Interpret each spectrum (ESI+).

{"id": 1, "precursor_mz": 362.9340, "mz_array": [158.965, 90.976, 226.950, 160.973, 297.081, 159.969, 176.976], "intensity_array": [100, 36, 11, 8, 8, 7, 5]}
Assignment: Likely inorganic or metal-containing ion. Observed at 50.2 min.

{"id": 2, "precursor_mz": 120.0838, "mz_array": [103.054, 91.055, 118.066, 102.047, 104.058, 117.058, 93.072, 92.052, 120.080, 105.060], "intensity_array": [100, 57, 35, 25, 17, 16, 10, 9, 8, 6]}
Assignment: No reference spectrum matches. No confident formula. Observed at 14.3 min.

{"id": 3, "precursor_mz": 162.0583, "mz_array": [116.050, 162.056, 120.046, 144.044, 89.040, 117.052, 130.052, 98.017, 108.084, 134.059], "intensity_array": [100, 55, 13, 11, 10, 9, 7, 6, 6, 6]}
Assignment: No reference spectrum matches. No confident formula. Neutral losses: C2H2O to 120.046. Observed at 19.6 min.

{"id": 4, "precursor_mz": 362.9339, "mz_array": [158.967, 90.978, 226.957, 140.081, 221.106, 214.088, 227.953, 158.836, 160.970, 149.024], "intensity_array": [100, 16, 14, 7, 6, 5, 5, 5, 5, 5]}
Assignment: Likely inorganic or metal-containing ion. Observed at 43.9 min.

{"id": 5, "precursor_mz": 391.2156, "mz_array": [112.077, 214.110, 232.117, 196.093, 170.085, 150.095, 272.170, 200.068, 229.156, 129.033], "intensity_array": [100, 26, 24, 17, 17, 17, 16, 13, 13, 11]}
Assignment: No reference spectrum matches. No confident formula. Observed at 17.3 min.

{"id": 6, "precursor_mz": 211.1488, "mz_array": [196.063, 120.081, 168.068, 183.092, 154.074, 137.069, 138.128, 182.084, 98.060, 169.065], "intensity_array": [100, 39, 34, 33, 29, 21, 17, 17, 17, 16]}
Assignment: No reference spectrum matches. No confident formula. Observed at 19.0 min.

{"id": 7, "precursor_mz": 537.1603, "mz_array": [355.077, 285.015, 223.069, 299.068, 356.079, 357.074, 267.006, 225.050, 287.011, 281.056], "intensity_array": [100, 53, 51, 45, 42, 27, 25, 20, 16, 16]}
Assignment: Likely siloxane background ion. Observed at 42.1 min.

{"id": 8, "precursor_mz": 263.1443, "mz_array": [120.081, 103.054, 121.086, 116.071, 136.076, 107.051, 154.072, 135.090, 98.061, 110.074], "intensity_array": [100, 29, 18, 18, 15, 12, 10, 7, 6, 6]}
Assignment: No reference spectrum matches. Ranked ion formulas (unconfirmed): C11H23N2O3S+ 0.25. By mass alone: 116.071 C5H10NO2+. Observed at 16.6 min.

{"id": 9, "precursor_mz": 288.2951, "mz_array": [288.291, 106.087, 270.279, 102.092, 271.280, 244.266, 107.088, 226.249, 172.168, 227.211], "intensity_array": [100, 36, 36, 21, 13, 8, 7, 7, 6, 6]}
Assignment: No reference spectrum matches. No confident formula. Observed at 24.0 min.

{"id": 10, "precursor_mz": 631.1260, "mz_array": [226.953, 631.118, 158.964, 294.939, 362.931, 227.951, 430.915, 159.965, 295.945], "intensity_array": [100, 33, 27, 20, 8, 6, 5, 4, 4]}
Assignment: Likely inorganic or metal-containing ion. Observed at 50.2 min.

{"id": 11, "precursor_mz": 555.3602, "mz_array": [409.294, 211.129, 357.190, 385.224, 358.194, 239.163, 212.137, 410.296, 226.949, 169.049], "intensity_array": [100, 62, 56, 55, 31, 27, 18, 18, 17, 15], "annotation": ["C22H42NaO5+", "C10H20NaO3+", "", "C20H33O7+", "", "", "", "", "", ""]}
Assignment: [M+Na]+ of C28H52O9; a weak lead is CCCCCCCCCC(CC(=O)O)OC(=O)CC(CCCCCCC)OC1OC(C)C(O)C(O)C1O or something close to it. Observed at 40.7 min.
Possible structures for C28H52O9 [M+Na]+ (probability): CCCCCCCCCC(CC(=O)O)OC(=O)CC(CCCCCCC)OC1OC(C)C(O)C(O)C1O, p=0.40 | CCCCCCCCCC(CC(=O)OC(CCCCCCC)CC(=O)O)OC1OC(C)C(O)C(O)C1O, p=0.15 | something else, p=0.45

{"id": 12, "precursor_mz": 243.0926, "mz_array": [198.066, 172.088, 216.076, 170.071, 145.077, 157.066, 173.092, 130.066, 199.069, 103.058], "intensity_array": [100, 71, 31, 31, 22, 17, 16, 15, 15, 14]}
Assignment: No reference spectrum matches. No confident formula. Observed at 20.9 min.

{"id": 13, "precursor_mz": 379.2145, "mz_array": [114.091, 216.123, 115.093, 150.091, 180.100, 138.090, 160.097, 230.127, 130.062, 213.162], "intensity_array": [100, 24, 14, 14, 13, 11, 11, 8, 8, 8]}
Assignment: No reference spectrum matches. No confident formula. Observed at 16.6 min.

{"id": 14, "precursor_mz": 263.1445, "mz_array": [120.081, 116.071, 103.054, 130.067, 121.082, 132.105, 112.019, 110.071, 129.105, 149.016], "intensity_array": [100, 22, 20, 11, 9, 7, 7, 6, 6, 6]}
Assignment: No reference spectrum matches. Ranked ion formulas (unconfirmed): C11H23N2O3S+ 0.22. By mass alone: 116.071 C5H10NO2+, 103.054 C8H7+. Observed at 15.6 min.

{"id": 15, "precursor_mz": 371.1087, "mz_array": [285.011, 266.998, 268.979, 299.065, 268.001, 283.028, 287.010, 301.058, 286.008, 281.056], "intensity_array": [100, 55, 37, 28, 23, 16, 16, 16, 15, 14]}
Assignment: Likely siloxane background ion. Observed at 45.7 min.

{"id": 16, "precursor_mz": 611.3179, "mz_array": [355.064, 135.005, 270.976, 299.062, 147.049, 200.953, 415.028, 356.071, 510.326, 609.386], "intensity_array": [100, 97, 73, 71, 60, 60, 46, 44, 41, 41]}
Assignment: Likely siloxane background ion. A better scan would help confirm this. Observed at 39.0 min.

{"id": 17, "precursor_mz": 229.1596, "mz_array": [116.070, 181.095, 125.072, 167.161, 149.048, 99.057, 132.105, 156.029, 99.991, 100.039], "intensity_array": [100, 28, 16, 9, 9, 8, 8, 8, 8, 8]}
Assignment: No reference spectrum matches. No confident formula. Observed at 14.9 min.

{"id": 18, "precursor_mz": 166.0898, "mz_array": [103.055, 120.081, 102.047, 121.084, 119.072, 104.057, 123.091, 118.048, 131.904, 130.065], "intensity_array": [100, 62, 19, 15, 12, 7, 5, 5, 5, 5], "annotation": ["C8H7+ (loss of CH5NO2)", "C8H10N+ (loss of CH2O2)", "", "", "", "", "", "", "", "C9H8N+ (loss of 2 H2O)"]}
Assignment: [M+H]+ of C9H11NO2; a weak lead is Phenylalanine, NC(Cc1ccccc1)C(=O)O or something close to it. Observed at 14.5 min.
Possible structures for C9H11NO2 [M+H]+ (probability): Phenylalanine, NC(Cc1ccccc1)C(=O)O, p=0.18 | something else, p=0.82

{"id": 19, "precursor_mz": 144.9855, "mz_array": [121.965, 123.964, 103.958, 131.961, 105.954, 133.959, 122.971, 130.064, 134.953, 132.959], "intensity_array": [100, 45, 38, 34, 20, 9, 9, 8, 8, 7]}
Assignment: Likely inorganic or metal-containing ion. Observed at 41.6 min.

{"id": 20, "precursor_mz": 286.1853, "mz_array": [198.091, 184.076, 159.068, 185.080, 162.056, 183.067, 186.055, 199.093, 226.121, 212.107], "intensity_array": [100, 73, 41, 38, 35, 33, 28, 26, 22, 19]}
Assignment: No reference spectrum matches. No confident formula. Observed at 28.7 min.

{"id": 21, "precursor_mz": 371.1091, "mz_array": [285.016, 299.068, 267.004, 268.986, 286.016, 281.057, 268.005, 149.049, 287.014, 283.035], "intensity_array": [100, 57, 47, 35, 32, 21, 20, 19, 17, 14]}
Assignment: Likely siloxane background ion. Observed at 42.1 min.

{"id": 22, "precursor_mz": 612.3475, "mz_array": [177.092, 377.194, 273.169, 401.217, 178.094, 135.000, 378.200, 201.110, 402.218, 202.117], "intensity_array": [100, 42, 41, 34, 27, 25, 25, 24, 24, 19], "annotation": ["C11H13O2+", "C21H29O6+", "C14H25O5+", "C20H33O8+", "", "", "", "", "", ""]}
Assignment: Tentative composition C31H50NO11+. Another ion of the same compound would help confirm this. Observed at 34.3 min.

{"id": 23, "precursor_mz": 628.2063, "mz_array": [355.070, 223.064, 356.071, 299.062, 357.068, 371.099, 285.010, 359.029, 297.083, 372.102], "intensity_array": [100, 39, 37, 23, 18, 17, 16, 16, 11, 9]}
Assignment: Likely siloxane background ion. Observed at 45.8 min.

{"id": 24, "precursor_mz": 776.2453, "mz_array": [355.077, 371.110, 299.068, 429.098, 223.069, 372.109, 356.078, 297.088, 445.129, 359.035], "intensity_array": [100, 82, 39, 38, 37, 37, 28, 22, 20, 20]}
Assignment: Likely siloxane background ion. Observed at 48.3 min.

{"id": 25, "precursor_mz": 371.3336, "mz_array": [268.264, 269.269, 211.207, 270.270, 123.118, 258.973, 274.183, 158.994], "intensity_array": [100, 23, 20, 8, 6, 6, 5, 5], "annotation": ["C17H34NO+", "", "C14H27O+", "", "C9H15+", "", "", ""]}
Assignment: Tentative composition C21H43N2O3+. Observed at 28.2 min.

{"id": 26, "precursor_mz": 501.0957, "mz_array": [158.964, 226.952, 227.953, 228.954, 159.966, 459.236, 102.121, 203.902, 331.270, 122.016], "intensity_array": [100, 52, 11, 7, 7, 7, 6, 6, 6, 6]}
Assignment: Likely inorganic or metal-containing ion. Observed at 39.4 min.

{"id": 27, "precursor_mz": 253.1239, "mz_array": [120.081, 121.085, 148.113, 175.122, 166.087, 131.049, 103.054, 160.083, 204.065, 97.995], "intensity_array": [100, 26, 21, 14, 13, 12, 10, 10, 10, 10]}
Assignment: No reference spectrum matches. No confident formula. By mass alone: 148.113 C10H14N+, 120.081 C8H10N+. Possible markers: 120.081 (phenylalanine immonium). Observed at 15.0 min.

{"id": 28, "precursor_mz": 595.3215, "mz_array": [177.091, 201.113, 273.170, 377.196, 401.213, 178.096, 105.035, 111.044, 402.223, 183.103], "intensity_array": [100, 49, 40, 36, 31, 25, 20, 17, 17, 12], "annotation": ["C11H13O2+", "C10H17O4+", "C14H25O5+", "C21H29O6+", "", "", "C7H5O+", "C6H7O2+", "", "C10H15O3+"]}
Assignment: Tentative composition C31H47O11+. Observed at 34.3 min.

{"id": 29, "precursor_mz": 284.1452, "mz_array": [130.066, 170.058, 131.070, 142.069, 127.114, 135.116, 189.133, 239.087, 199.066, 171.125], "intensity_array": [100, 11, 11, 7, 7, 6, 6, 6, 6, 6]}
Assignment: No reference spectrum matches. Ranked ion formulas (unconfirmed): C13H22N3O2S+ 0.20. By mass alone: 130.066 C9H8N+. Possible markers: 130.066 (indole methylene). Observed at 20.4 min.

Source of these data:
Sample origin: Pseudomonas aeruginosa
MS platform: maXis
Preparation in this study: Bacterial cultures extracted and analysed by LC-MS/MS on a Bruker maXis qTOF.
Strain: PAO1 phzF2 transposon mutant
Genotype: phzF2 transposon insertion mutant
Treatment: pyocyanin
Study: Paeruginosa PAO1 - PhzF2 metabolomics
MassIVE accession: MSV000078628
